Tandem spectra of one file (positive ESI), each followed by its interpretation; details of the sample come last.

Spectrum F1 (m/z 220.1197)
137.0819 (1000) [C6H9N4+ (C4H5NO lost)] 112.0872 (965) [C5H10N3+] 179.0926 (942) [C8H11N4O+ (C2H3N lost)] 110.0717 (628) [C5H8N3+] 178.1087 (621) [C8H12N5+ (C2H2O lost)] 136.0885 (450) 138.1042 (430) 111.0919 (362) [C6H11N2+] 179.1293 (350) 220.1193 (327) [C10H14N5O+ precursor]
Tentative composition C10H14N5O+. Confidence 0.69. tR 6.4 min.

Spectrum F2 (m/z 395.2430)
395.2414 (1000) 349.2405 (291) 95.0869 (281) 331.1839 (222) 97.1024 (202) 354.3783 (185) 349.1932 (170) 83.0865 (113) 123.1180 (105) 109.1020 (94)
Low-mass fragments fit 109.1020 C8H13+, 83.0865 C6H11+. tR 6.4 min.

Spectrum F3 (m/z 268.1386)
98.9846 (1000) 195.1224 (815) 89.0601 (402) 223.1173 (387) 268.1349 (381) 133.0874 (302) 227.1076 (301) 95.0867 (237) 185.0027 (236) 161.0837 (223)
Tentative composition C10H22NO7+. This spectrum alone may not be enough to confirm it. tR 6.4 min.

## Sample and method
Sample origin: Homo sapiens
Mass spectrometer: Q Exactive
Preparation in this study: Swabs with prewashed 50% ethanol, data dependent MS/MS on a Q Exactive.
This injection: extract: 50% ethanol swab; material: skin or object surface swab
Study: MS Group 4 Person 4.1 through 4.4
Accession: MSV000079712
